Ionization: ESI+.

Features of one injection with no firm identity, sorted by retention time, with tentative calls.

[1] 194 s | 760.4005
Mz 70.0653 Int 41 C4H8N+
Mz 72.0811 Int 79 C4H10N+
Mz 84.0445 Int 6 C4H6NO+
Mz 84.0810 Int 8 C5H10N+
Mz 86.0966 Int 100 C5H12N+
Mz 110.0714 Int 17 C5H8N3+
Mz 115.0867 Int 6 C5H11N2O+
Mz 120.0809 Int 15 C8H10N+
Mz 129.1025 Int 6 C6H13N2O+
Mz 136.0757 Int 13 C8H10NO+
Mz 143.0813 Int 16 C6H11N2O2+
Mz 159.0917 Int 37 C10H11N2+
Mz 173.1288 Int 8 C8H17N2O2+
Mz 183.1490 Int 18 C10H19N2O+
Mz 187.1080 Int 14 C8H15N2O3+
Mz 197.1286 Int 8 C10H17N2O2+
Mz 201.1237 Int 6 C9H17N2O3+
Mz 211.1435 Int 7 C11H19N2O2+
Mz 215.1395 Int 6 C10H19N2O3+
Mz 245.0924 Int 23 C13H13N2O3+
Mz 262.1181 Int 17 C13H16N3O3+
Mz 269.1234 Int 16 C10H21O8+
Mz 287.1365 Int 6 C12H15N8O+
Mz 329.1818 Int 6
Mz 386.2032 Int 7
Mz 400.2191 Int 25
Mz 471.2911 Int 8
Mz 499.2878 Int 9 C22H39N6O7+
Call: Likely formula C35H53N9O10 ([M+H]+, ion C35H54N9O10+). Class: Polypeptides. Confidence 0.76.

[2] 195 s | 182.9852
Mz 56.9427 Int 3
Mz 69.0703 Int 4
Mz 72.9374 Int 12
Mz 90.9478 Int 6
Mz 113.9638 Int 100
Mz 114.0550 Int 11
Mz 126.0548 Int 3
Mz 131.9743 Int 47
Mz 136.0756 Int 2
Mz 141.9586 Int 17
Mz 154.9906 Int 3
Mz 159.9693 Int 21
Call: Reads as inorganic or metal-containing ion. Confidence 0.80.

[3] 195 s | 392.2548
Mz 57.0704 Int 4 C4H9+
Mz 69.0702 Int 5 C5H9+
Mz 70.0655 Int 13 C4H8N+
Mz 71.0859 Int 6 C5H11+
Mz 72.0811 Int 12 C4H10N+
Mz 81.0699 Int 5 C6H9+
Mz 84.0809 Int 9 C5H10N+
Mz 86.0965 Int 100 C5H12N+
Mz 87.0996 Int 2
Mz 93.0698 Int 4 C7H9+
Mz 95.0494 Int 2
Mz 95.0856 Int 2
Mz 110.0711 Int 5 C5H8N3+
Mz 120.0808 Int 15 C8H10N+
Mz 121.1012 Int 2
Mz 123.0805 Int 2
Mz 130.0651 Int 4
Mz 135.1167 Int 5 C10H15+
Mz 136.0755 Int 2
Mz 149.0235 Int 45 C8H5O3+
Mz 150.0270 Int 5
Mz 159.0916 Int 11 C10H11N2+
Mz 166.0857 Int 2
Mz 188.0702 Int 5 C11H10NO2+
Mz 199.1805 Int 41 C11H23N2O+
Mz 227.1756 Int 10 C12H23N2O2+
Mz 245.0920 Int 2
Mz 279.1715 Int 2
Call: [M+H]+ of C21H33N3O4; a weak lead is Leu-Leu-Phe, CC(C)CC(N)C(=O)NC(CC(C)C)C(=O)NC(Cc1ccccc1)C(=O)O or something close to it. Class: Polypeptides. Confidence 0.51.
Structure candidates for C21H33N3O4 [M+H]+, most likely first: Leu-Leu-Phe, CC(C)CC(N)C(=O)NC(CC(C)C)C(=O)NC(Cc1ccccc1)C(=O)O: 10%; Leu-Ile-Phe, CCC(C)C(NC(=O)C(N)CC(C)C)C(=O)NC(Cc1ccccc1)C(=O)O: 4%; other: 86%

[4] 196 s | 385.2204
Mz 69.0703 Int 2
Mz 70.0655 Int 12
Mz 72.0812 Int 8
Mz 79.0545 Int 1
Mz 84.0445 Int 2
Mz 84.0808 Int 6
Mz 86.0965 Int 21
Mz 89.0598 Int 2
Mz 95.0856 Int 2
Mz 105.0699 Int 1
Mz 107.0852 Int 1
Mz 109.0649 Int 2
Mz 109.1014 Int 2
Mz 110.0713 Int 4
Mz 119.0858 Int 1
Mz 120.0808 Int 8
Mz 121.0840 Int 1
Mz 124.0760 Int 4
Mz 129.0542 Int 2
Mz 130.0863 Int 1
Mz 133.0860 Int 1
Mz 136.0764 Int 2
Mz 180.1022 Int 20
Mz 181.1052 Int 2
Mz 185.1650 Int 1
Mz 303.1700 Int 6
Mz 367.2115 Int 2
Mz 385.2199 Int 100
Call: Ranked ion formulas (unconfirmed): C16H29N6O5+ (96% of fragment height). Low-mass fragments fit 136.0764 C8H10NO+, 133.0860 C6H13O3+, 130.0863 C6H12NO2+, 124.0760 C7H10NO+, 120.0808 C8H10N+, 119.0858 C9H11+, 110.0713 C5H8N3+, 109.1014 C8H13+, 109.0649 C7H9O+, 107.0852 C8H11+, 105.0699 C8H9+, 95.0856 C7H11+, 89.0598 C4H9O2+, 86.0965 C5H12N+, 84.0808 C5H10N+, 84.0445 C4H6NO+, 79.0545 C6H7+, 72.0812 C4H10N+, 70.0655 C4H8N+, 69.0703 C5H9+.

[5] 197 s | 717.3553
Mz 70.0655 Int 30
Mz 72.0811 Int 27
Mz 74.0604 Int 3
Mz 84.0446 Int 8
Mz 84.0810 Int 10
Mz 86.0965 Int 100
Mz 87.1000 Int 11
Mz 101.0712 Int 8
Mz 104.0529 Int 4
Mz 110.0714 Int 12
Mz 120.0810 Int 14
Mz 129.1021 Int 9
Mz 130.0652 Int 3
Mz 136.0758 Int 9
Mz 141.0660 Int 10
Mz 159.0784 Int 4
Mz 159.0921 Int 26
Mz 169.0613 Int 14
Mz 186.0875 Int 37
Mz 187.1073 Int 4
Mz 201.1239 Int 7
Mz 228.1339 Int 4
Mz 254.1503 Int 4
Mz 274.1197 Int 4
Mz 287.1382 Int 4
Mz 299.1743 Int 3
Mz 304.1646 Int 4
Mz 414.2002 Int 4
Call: Low-mass fragments fit 169.0613 C7H9N2O3+, 159.0921 C10H11N2+, 141.0660 C6H9N2O2+, 136.0758 C8H10NO+, 129.1021 C6H13N2O+, 120.0810 C8H10N+, 110.0714 C5H8N3+, 101.0712 C4H9N2O+, 86.0965 C5H12N+, 84.0810 C5H10N+, 84.0446 C4H6NO+, 72.0811 C4H10N+, 70.0655 C4H8N+.

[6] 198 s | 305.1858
Mz 55.0547 Int 3
Mz 67.0546 Int 3
Mz 69.0703 Int 4
Mz 70.0654 Int 3
Mz 81.0701 Int 3
Mz 84.0807 Int 6 C5H10N+
Mz 86.0965 Int 11 C5H12N+
Mz 93.0699 Int 7 C7H9+
Mz 95.0854 Int 6 C7H11+
Mz 105.0698 Int 4
Mz 108.0818 Int 2
Mz 109.1012 Int 2
Mz 120.0807 Int 3
Mz 121.0649 Int 3
Mz 124.0761 Int 3
Mz 126.0913 Int 3
Mz 133.1010 Int 7 C10H13+
Mz 136.0756 Int 6 C8H10NO+
Mz 138.0913 Int 8 C8H12NO+
Mz 164.0704 Int 14 C9H10NO2+
Mz 166.0864 Int 7 C9H12NO2+
Mz 180.1021 Int 100 C10H14NO2+
Mz 181.1050 Int 8
Mz 182.0815 Int 3
Mz 235.1334 Int 2
Mz 259.1150 Int 3
Mz 287.1383 Int 2
Mz 305.1878 Int 7 C17H25N2O3+ precursor
Call: Ion formula probably C17H25N2O3+. This scan alone may not settle the call. Confidence 0.89.

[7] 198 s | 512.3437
Mz 60.0448 Int 14 C2H6NO+
Mz 70.0654 Int 47 C4H8N+
Mz 72.0811 Int 12 C4H10N+
Mz 84.0443 Int 5 C4H6NO+
Mz 84.0809 Int 25 C5H10N+
Mz 86.0965 Int 100 C5H12N+
Mz 87.0555 Int 16 C3H7N2O+
Mz 87.0999 Int 4
Mz 110.0714 Int 38 C5H8N3+
Mz 120.0809 Int 14 C8H10N+
Mz 128.1072 Int 8 C7H14NO+
Mz 129.1022 Int 56 C6H13N2O+
Mz 130.1058 Int 4
Mz 136.0756 Int 7 C8H10NO+
Mz 157.1336 Int 2
Mz 173.1286 Int 87 C8H17N2O2+
Mz 174.1323 Int 5
Mz 183.1126 Int 4 C9H15N2O2+
Mz 183.1489 Int 9 C10H19N2O+
Mz 185.1283 Int 4 C9H17N2O2+
Mz 201.1233 Int 24 C9H17N2O3+
Mz 209.1046 Int 3
Mz 211.1434 Int 5 C11H19N2O2+
Mz 215.1393 Int 30 C10H19N2O3+
Mz 216.1344 Int 9 C9H18N3O3+
Mz 227.1150 Int 8
Mz 229.1189 Int 5 C10H17N2O4+
Mz 316.1493 Int 2
Call: Composition C25H46N5O6+; not identified further. This scan alone may not settle the call. Confidence 0.93.

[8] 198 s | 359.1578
Mz 69.0701 Int 2
Mz 70.0654 Int 17 C4H8N+
Mz 72.0810 Int 15 C4H10N+
Mz 81.0701 Int 3 C6H9+
Mz 84.0809 Int 10 C5H10N+
Mz 86.0965 Int 53 C5H12N+
Mz 87.0996 Int 2
Mz 95.0855 Int 5 C7H11+
Mz 101.0712 Int 2 C4H9N2O+
Mz 110.0710 Int 3
Mz 118.0861 Int 2
Mz 120.0807 Int 12 C8H10N+
Mz 121.1012 Int 3 C9H13+
Mz 126.0912 Int 6 C7H12NO+
Mz 130.0860 Int 2 C6H12NO2+
Mz 143.1182 Int 2 C7H15N2O+
Mz 146.0574 Int 3 C7H9NNaO+
Mz 156.1027 Int 2 C8H14NO2+
Mz 187.1458 Int 2
Mz 199.1804 Int 12
Mz 200.1834 Int 3
Mz 204.0634 Int 51 C9H11NNaO3+
Mz 205.0670 Int 2
Mz 206.0424 Int 9 C8H9NNaO4+
Mz 221.0677 Int 2
Mz 227.1759 Int 5
Mz 327.1313 Int 3 C16H20N2NaO4+ (loss of CH4O)
Mz 359.1580 Int 100 C17H24N2NaO5+ precursor
Call: Likely formula C17H24N2O5 ([M+Na]+, ion C17H24N2NaO5+). This scan alone may not settle the call. Confidence 0.72.

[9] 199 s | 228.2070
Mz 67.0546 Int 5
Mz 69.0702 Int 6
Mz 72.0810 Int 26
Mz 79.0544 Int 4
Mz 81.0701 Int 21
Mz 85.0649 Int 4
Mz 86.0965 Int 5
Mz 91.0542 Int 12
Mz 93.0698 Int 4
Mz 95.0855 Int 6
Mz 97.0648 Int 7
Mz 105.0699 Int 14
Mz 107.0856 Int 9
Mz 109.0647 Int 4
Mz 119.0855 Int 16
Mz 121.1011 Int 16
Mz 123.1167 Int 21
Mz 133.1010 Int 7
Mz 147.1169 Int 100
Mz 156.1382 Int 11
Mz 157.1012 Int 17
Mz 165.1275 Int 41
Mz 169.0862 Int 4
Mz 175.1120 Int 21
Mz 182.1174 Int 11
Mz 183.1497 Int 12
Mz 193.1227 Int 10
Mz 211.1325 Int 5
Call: Ion formula probably C12H26N3O+. This scan alone may not settle the call.

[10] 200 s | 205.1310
Mz 84.0808 Int 10 C5H10N+
Mz 113.9638 Int 15
Mz 116.0531 Int 8
Mz 137.8685 Int 6
Mz 146.0598 Int 15
Mz 149.0704 Int 6
Mz 163.9408 Int 6
Mz 178.1205 Int 59 C9H17NNaO+ (loss of HCN)
Mz 188.0708 Int 8
Mz 202.9385 Int 6
Mz 205.1312 Int 100 C10H18N2NaO+ precursor
Call: Composition C10H18N2NaO+; not identified further. This scan alone may not settle the call. Confidence 0.93.

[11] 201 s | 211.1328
Mz 55.0549 Int 17 C4H7+
Mz 69.0703 Int 16 C5H9+
Mz 79.0545 Int 15 C6H7+
Mz 81.0701 Int 71 C6H9+
Mz 83.0497 Int 13 C5H7O+
Mz 83.0857 Int 45 C6H11+
Mz 88.9528 Int 16
Mz 91.0543 Int 51 C7H7+
Mz 93.0701 Int 16 C7H9+
Mz 95.0857 Int 27 C7H11+
Mz 97.0647 Int 29 C6H9O+
Mz 105.0334 Int 14 C7H5O+
Mz 105.0699 Int 39 C8H9+
Mz 107.0859 Int 13 C8H11+
Mz 109.0650 Int 13 C7H9O+
Mz 119.0857 Int 49 C9H11+ (loss of C3H8O3)
Mz 121.1014 Int 17 C9H13+ (loss of C3H6O3)
Mz 123.1172 Int 40 C9H15+ (loss of C3H4O3)
Mz 126.0913 Int 61
Mz 131.0854 Int 13 C10H11+ (loss of C2H8O3)
Mz 133.1013 Int 16 C10H13+ (loss of C2H6O3)
Mz 147.1171 Int 100 C11H15+ (loss of CH2O2 + H2O)
Mz 149.0596 Int 11 C9H9O2+ (loss of C3H10O)
Mz 157.1007 Int 17 C12H13+ (loss of 3 H2O)
Mz 165.1276 Int 31 C11H17O+ (loss of CH2O2)
Mz 175.1117 Int 31 C12H15O+ (loss of 2 H2O)
Mz 192.1023 Int 12
Mz 194.1180 Int 41
Call: A weak lead: FA 12:2;O2, C12H20O4, [M+H-H2O]+. Confidence 0.56.

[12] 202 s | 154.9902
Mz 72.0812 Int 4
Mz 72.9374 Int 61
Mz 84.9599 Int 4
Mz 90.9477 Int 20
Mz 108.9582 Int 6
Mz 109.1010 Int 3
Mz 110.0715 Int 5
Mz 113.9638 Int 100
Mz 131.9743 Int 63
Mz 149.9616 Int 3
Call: Reads as inorganic or metal-containing ion. Confidence 0.80.

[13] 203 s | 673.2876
Mz 70.0655 Int 51 C4H8N+
Mz 72.0811 Int 36 C4H10N+
Mz 84.0445 Int 9 C4H6NO+
Mz 84.0809 Int 12 C5H10N+
Mz 86.0965 Int 100 C5H12N+
Mz 87.1000 Int 8
Mz 110.0714 Int 10 C5H8N3+
Mz 120.0812 Int 19 C8H10N+
Mz 129.1024 Int 9 C6H13N2O+
Mz 136.0758 Int 11 C8H10NO+
Mz 159.0918 Int 10 C10H11N2+
Mz 163.0605 Int 16 C6H11O5+
Mz 185.1286 Int 5 C9H17N2O2+
Mz 187.1080 Int 4 C8H15N2O3+
Mz 201.1237 Int 16 C9H17N2O3+
Mz 205.0717 Int 21
Mz 215.1395 Int 13 C10H19N2O3+
Mz 227.1757 Int 4 C12H23N2O2+
Mz 229.1184 Int 9 C10H17N2O4+
Mz 329.1477 Int 15 C16H22N2NaO4+
Mz 343.1656 Int 29 C19H23N2O4+
Mz 344.1735 Int 94 C20H23N3NaO+
Mz 345.1760 Int 10
Mz 361.1156 Int 30
Mz 393.1421 Int 11
Mz 501.1862 Int 15
Mz 641.2602 Int 19 C33H38N4NaO8+ (loss of CH4O)
Mz 673.2880 Int 25 C34H42N4NaO9+ precursor
Call: Ion formula probably C34H42N4NaO9+. This scan alone may not settle the call. Confidence 0.72.

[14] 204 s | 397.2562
Mz 69.0706 Int 1 C5H9+
Mz 70.0654 Int 8 C4H8N+
Mz 72.0811 Int 9 C4H10N+
Mz 79.0545 Int 1 C6H7+
Mz 83.0857 Int 1 C6H11+
Mz 84.0809 Int 7 C5H10N+
Mz 86.0597 Int 1 C4H8NO+
Mz 86.0966 Int 18 C5H12N+
Mz 88.0393 Int 1 C3H6NO2+
Mz 88.9122 Int 1
Mz 102.9125 Int 1
Mz 110.0716 Int 5 C5H8N3+
Mz 114.0667 Int 1 C4H8N3O+
Mz 116.0705 Int 2 C5H10NO2+
Mz 120.0807 Int 6 C8H10N+
Mz 121.1008 Int 1 C9H13+
Mz 130.0857 Int 1 C6H12NO2+
Mz 136.0759 Int 1 C8H10NO+
Mz 156.0772 Int 1 C6H10N3O2+
Mz 234.1488 Int 6 C14H20NO2+
Mz 278.8011 Int 1
Mz 318.7963 Int 1
Mz 369.2031 Int 1
Mz 378.2834 Int 6
Mz 397.2568 Int 100 C18H33N6O4+ precursor
Call: Ion formula probably C18H33N6O4+. This spectrum alone may not be enough to confirm it. Confidence 0.63.

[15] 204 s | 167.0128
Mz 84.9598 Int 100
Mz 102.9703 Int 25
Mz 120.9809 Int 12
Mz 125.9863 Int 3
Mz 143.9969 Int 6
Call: Reads as inorganic or metal-containing ion. Confidence 0.80.
